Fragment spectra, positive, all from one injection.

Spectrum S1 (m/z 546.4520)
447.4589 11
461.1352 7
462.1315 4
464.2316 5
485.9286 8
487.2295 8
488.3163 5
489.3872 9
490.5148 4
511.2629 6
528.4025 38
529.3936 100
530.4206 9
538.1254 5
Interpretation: Best ion formula, uncertain: C34H60NO4+. This scan alone may not settle the call. Much of the strong signal is not assigned to this ion. Observed at 89.1 min.

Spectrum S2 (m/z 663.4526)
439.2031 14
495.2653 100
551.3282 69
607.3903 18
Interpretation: Neutral losses: C4H8 to 607.3903. [M+H]+ of C42H63O4P; best candidate, uncertain: Tris(2,4-di-tert-butylphenyl)phosphate, CC(C)(C)c1ccc(OP(=O)(Oc2ccc(C(C)(C)C)cc2C(C)(C)C)Oc2ccc(C(C)(C)C)cc2C(C)(C)C)c(C(C)(C)C)c1. Observed at 89.2 min.
Ranked candidates for C42H63O4P [M+H]+: 0.54 Tris(2,4-di-tert-butylphenyl)phosphate, CC(C)(C)c1ccc(OP(=O)(Oc2ccc(C(C)(C)C)cc2C(C)(C)C)Oc2ccc(C(C)(C)C)cc2C(C)(C)C)c(C(C)(C)C)c1 | 0.04 tris(3,5-ditert-butylphenyl) phosphate, CC(C)(C)c1cc(OP(=O)(Oc2cc(C(C)(C)C)cc(C(C)(C)C)c2)Oc2cc(C(C)(C)C)cc(C(C)(C)C)c2)cc(C(C)(C)C)c1 | 0.42 something else

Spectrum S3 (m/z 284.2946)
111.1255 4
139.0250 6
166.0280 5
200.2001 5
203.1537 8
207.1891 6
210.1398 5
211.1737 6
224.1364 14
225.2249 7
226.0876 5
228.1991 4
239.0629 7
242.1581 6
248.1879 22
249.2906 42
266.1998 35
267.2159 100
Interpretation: Best ion formula, uncertain: C18H38NO+. Much of the strong signal is not assigned to this ion. Observed at 88.8 min.

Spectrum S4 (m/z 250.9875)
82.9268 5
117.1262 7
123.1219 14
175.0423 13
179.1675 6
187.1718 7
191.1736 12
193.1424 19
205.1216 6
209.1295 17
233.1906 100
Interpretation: Reads as inorganic or metal-containing ion. This scan alone may not settle the call. Observed at 89.4 min.

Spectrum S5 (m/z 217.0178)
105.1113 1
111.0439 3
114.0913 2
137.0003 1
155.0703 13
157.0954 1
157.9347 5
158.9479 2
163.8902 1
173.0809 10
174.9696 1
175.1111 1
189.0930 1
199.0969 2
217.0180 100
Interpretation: Fragments with one fitting formula: 111.0439 C6H7O2+. Formula: undetermined. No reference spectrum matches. Observed at 89.5 min.

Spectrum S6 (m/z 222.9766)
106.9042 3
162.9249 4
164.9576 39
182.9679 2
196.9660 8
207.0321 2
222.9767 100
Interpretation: Reads as inorganic or metal-containing ion. Observed at 89.5 min.

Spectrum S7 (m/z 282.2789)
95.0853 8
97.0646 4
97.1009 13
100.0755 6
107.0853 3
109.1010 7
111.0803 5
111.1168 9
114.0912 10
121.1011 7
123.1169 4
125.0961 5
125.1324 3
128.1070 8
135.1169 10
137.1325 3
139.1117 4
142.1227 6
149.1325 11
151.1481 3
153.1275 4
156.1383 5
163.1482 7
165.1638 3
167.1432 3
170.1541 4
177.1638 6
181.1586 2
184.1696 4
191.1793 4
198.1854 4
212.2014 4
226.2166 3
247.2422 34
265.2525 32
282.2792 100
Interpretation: Neutral losses: NH3 to 265.2525, H2O + NH3 to 247.2422. Tentatively the lipid FA 18:1 amide (C18H35NO, [M+H]+). Observed at 88.9 min.

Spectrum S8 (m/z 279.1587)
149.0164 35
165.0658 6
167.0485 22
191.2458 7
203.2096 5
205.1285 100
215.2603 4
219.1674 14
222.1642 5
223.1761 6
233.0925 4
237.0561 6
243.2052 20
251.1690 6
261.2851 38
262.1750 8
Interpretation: The ion is C16H23O4+. This scan alone may not settle the call. Much of the strong signal is not assigned to this ion. Observed at 89.0 min.

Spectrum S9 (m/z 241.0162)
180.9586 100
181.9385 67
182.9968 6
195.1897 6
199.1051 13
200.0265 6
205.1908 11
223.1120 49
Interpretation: Reads as inorganic or metal-containing ion. Observed at 89.1 min.

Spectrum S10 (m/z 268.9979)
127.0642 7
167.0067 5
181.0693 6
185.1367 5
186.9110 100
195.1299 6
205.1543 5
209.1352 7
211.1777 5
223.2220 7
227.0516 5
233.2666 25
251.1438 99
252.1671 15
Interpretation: Probably not a sample metabolite as such: salt cluster ion, C6H9O6Na4+. This scan alone may not settle the call. Observed at 89.1 min.

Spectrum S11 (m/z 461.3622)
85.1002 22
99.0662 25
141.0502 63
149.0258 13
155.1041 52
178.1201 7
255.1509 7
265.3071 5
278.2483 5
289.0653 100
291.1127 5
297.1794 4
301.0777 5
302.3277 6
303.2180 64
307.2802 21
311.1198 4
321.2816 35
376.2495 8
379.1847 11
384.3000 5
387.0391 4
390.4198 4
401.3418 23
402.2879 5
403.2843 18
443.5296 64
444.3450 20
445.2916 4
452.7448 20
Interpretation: Neutral losses: C2H4O2 to 401.3418. Best ion formula, uncertain: C29H49O4+. This scan alone may not settle the call. Much of the strong signal is not assigned to this ion. Observed at 89.4 min.

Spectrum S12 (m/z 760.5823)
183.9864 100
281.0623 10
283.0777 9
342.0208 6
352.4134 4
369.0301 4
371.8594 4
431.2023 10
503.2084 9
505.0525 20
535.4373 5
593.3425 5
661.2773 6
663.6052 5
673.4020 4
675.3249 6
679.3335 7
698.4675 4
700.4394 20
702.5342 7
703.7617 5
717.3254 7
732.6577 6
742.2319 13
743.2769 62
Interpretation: The ion is C42H83NO8P+. This scan alone may not settle the call. Observed at 89.6 min.

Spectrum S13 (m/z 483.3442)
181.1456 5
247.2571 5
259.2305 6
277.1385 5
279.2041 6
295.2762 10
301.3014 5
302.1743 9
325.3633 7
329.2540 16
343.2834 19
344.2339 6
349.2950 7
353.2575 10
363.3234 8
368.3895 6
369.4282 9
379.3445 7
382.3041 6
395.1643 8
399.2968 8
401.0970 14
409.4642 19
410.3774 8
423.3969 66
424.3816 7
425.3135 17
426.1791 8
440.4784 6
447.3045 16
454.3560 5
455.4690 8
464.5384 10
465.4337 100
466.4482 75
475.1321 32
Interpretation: The ion is C29H48NaO4+. This scan alone may not settle the call. Observed at 89.6 min.

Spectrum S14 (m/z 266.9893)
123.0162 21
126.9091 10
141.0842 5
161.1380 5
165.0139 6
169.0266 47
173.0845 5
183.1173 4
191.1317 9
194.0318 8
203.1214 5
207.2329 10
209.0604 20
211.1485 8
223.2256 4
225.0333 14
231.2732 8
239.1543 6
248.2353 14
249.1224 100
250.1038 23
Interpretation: Reads as inorganic or metal-containing ion. This scan alone may not settle the call. Observed at 89.3 min.

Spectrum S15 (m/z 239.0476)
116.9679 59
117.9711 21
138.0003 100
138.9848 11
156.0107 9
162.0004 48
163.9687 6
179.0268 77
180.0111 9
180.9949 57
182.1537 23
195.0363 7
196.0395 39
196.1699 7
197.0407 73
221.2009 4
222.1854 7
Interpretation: Reads as inorganic or metal-containing ion. This scan alone may not settle the call. Observed at 89.4 min.

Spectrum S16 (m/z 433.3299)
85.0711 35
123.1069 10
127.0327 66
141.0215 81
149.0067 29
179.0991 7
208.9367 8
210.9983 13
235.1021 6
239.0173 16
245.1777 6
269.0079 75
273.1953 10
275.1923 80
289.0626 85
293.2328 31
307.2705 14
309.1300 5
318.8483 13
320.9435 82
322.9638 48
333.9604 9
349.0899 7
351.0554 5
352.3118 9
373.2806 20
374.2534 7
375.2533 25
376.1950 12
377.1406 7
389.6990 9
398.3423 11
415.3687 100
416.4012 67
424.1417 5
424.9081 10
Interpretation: Best ion formula, uncertain: C27H45O4+. This scan alone may not settle the call. Much of the strong signal is not assigned to this ion. Observed at 89.3 min.

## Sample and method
Organism: Homo sapiens
Acquired on: LTQ Orbitrap Velos
Material: Calu-3 2B4 cells
Treatment: MERS-CoV delta4b mutant infection
Method: lipidomics, positive mode
Time: 18 hours
Data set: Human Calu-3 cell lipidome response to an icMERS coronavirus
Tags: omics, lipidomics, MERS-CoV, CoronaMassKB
